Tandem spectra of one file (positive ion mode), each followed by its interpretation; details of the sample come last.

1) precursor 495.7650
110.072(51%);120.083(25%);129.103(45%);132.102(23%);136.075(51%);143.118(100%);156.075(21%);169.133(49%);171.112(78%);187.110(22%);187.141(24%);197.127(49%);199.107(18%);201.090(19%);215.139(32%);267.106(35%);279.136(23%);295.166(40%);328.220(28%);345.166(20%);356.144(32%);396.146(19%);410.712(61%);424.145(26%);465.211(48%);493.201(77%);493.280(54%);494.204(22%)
By mass alone: 132.102 C6H14NO2+, 129.103 C6H13N2O+. No formula scored well. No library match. Retention 3.3 min.

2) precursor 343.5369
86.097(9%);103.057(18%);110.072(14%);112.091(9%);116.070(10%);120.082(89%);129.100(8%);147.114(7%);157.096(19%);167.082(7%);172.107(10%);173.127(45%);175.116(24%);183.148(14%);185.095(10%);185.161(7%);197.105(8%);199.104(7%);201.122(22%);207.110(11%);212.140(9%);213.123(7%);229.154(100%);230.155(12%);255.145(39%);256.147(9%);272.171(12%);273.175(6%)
By mass alone: 116.070 C5H10NO2+, 86.097 C5H12N+. No formula scored well. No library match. Retention 3.3 min.

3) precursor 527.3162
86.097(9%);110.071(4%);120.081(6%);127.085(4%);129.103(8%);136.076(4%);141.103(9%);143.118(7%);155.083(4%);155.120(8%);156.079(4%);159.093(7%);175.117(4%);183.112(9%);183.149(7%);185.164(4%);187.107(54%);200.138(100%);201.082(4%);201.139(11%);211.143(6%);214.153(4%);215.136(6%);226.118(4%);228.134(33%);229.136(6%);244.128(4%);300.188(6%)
Ion formula probably C24H43N6O7+. Retention 3.3 min.
Peaks: 300.188 = C9H26N5O6+ | 228.134 = C10H18N3O3+ | 226.118 = C10H16N3O3+ | 183.149 = C10H19N2O+ | 159.093 = C10H11N2+ | 155.083 = C7H11N2O2+ | 143.118 = C7H15N2O+ | 141.103 = C7H13N2O+ | 136.076 = C8H10NO+ | 129.103 = C6H13N2O+ | 120.081 = C8H10N+ | 110.071 = C5H8N3+ | 86.097 = C5H12N+

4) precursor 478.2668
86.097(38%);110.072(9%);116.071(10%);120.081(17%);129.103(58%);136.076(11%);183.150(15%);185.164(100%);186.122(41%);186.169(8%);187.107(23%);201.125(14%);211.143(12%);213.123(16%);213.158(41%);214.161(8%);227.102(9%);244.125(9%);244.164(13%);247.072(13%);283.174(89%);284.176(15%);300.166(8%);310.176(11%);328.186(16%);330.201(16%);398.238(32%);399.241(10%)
By mass alone: 136.076 C8H10NO+, 129.103 C6H13N2O+, 120.081 C8H10N+, 116.071 C5H10NO2+, 86.097 C5H12N+. No formula scored well. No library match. Retention 3.4 min.

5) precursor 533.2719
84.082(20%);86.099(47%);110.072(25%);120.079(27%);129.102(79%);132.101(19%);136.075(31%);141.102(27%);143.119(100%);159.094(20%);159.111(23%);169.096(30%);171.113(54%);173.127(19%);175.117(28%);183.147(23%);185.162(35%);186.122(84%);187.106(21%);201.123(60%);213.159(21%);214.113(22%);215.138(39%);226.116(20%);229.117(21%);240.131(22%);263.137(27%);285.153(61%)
Ion formula probably C22H41N6O7S+. Retention 3.4 min.
Peaks: 240.131 = C6H18N5O5+ | 214.113 = C8H16N5S+ | 171.113 = C8H15N2O2+ | 169.096 = C6H11N5O+• | 159.094 = C7H15N2S+ | 143.119 = C7H15N2O+ | 141.102 = C7H13N2O+ | 136.075 = C8H10NO+ | 129.102 = C6H13N2O+ | 110.072 = C5H8N3+ | 84.082 = C5H10N+

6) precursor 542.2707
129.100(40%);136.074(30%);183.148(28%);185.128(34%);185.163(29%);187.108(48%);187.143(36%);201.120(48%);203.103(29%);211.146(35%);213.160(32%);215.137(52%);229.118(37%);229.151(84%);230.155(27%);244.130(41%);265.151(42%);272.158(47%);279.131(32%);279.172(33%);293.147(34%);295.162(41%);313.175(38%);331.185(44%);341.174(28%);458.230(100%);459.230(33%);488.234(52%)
No formula scored well. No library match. Retention 3.4 min.

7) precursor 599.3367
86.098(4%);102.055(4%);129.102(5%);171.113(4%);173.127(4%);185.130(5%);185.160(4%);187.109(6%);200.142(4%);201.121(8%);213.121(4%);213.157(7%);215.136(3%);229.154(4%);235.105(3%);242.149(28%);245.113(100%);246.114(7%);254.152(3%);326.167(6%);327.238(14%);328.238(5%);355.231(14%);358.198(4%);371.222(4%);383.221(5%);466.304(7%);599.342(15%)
Ion formula probably C27H47N6O9+. Retention 3.5 min.
Peaks: 599.342 = precursor | 355.231 = C12H31N6O6+ | 328.238 = C20H30N3O+ | 327.238 = C16H31N4O3+ | 245.113 = C10H17N2O5+ | 129.102 = C6H13N2O+

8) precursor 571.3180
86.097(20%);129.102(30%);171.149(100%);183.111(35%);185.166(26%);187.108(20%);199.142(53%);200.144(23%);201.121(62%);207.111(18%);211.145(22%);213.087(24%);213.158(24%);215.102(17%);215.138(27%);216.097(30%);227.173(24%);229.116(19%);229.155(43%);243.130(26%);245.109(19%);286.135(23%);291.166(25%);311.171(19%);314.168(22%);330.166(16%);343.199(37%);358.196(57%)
By mass alone: 171.149 C9H19N2O+, 129.102 C6H13N2O+, 86.097 C5H12N+. No formula scored well. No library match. Retention 3.5 min.

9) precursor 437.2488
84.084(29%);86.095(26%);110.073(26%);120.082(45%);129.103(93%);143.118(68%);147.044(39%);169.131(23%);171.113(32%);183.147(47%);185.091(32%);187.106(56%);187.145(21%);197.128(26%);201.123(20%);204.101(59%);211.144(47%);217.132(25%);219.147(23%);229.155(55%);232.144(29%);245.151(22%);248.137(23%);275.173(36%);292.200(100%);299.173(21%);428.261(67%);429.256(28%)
By mass alone: 171.113 C8H15N2O2+, 143.118 C7H15N2O+, 129.103 C6H13N2O+, 120.082 C8H10N+. No formula scored well. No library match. Retention 3.6 min.

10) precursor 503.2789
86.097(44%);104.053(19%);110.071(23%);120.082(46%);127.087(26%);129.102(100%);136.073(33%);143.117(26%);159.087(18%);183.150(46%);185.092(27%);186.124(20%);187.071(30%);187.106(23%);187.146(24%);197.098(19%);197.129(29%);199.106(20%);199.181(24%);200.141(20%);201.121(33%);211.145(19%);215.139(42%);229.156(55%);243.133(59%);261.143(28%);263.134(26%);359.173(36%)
By mass alone: 127.087 C6H11N2O+, 120.082 C8H10N+, 110.071 C5H8N3+, 86.097 C5H12N+. No formula scored well. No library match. Retention 3.6 min.

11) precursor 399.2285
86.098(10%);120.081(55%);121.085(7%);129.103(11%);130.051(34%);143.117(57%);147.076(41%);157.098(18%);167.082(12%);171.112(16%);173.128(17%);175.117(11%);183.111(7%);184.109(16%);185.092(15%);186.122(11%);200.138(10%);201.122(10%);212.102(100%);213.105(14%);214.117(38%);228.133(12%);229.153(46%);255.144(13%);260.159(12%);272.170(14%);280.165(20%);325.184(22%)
By mass alone: 147.076 C5H11N2O3+, 130.051 C5H8NO3+, 120.081 C8H10N+. No formula scored well. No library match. Retention 3.6 min.

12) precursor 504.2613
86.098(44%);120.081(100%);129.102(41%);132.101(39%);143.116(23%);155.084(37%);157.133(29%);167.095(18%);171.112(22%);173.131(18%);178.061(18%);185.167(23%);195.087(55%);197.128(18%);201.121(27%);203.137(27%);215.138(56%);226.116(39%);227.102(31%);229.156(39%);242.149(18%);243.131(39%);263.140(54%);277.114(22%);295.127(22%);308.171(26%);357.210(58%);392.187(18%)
By mass alone: 129.102 C6H13N2O+, 120.081 C8H10N+. No formula scored well. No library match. Retention 3.7 min.

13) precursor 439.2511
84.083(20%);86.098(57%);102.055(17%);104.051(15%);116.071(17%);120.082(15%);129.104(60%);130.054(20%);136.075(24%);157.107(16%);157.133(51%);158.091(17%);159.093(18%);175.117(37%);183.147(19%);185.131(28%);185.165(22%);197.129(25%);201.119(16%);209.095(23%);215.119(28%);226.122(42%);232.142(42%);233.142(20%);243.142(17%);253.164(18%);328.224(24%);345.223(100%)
By mass alone: 116.071 C5H10NO2+, 102.055 C4H8NO2+. No formula scored well. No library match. Retention 3.8 min.

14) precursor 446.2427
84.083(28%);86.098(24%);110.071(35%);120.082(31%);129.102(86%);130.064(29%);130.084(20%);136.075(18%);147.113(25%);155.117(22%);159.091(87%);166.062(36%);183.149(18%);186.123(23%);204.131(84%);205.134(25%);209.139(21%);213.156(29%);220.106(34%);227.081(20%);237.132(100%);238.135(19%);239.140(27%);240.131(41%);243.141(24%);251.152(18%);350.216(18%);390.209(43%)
By mass alone: 159.091 C10H11N2+, 147.113 C6H15N2O2+, 110.071 C5H8N3+. No formula scored well. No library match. Retention 3.8 min.

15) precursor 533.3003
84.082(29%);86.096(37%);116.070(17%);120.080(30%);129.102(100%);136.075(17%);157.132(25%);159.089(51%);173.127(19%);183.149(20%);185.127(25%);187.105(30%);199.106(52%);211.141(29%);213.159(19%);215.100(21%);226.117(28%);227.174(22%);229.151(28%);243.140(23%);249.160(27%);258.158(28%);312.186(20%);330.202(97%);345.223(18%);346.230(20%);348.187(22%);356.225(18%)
By mass alone: 116.070 C5H10NO2+, 86.096 C5H12N+. No formula scored well. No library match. Retention 3.8 min.

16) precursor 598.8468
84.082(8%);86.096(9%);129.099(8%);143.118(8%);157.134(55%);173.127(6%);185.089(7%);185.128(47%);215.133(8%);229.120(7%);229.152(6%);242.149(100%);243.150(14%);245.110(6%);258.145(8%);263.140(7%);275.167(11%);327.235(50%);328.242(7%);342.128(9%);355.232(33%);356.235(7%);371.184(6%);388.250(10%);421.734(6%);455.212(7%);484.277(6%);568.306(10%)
By mass alone: 157.134 C8H17N2O+, 86.096 C5H12N+. No formula scored well. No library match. Retention 3.8 min.

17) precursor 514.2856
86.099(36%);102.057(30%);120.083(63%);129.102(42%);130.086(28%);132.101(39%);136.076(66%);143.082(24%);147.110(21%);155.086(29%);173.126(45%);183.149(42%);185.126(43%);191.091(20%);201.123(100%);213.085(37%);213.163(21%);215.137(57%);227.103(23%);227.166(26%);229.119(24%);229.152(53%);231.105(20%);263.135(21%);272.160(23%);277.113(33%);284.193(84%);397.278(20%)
By mass alone: 155.086 C12H11+, 136.076 C8H10NO+. No formula scored well. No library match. Retention 3.9 min.

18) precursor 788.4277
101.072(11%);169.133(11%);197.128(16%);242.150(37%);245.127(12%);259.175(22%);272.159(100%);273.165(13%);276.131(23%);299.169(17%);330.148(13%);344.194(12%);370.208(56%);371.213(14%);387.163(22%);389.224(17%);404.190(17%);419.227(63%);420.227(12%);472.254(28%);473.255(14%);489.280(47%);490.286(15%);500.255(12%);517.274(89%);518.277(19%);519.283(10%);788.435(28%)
Ion formula probably C37H58N9O10+. Retention 3.9 min.
Peaks: 788.435 = precursor | 387.163 = C14H23N6O7+ | 299.169 = C12H27O8+ | 245.127 = C12H15N5O+• | 242.150 = C11H20N3O3+ | 197.128 = C10H17N2O2+ | 169.133 = C9H17N2O+ | 101.072 = C4H9N2O+

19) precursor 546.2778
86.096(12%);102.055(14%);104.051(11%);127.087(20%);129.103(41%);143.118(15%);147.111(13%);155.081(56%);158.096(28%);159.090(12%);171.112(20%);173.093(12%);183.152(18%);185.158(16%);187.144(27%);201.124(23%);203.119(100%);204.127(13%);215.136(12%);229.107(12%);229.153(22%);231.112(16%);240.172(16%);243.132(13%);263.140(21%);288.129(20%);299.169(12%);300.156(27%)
By mass alone: 158.096 C11H12N+, 129.103 C6H13N2O+, 127.087 C6H11N2O+, 102.055 C4H8NO2+, 86.096 C5H12N+. No formula scored well. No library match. Retention 4.0 min.

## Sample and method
Species: Mus musculus
Instrument: maXis 4G
Extract: methanol-water (7:3)
Treatment: vehicle
Material: duodenum
Title: Bile acids gavage experiment
Accession: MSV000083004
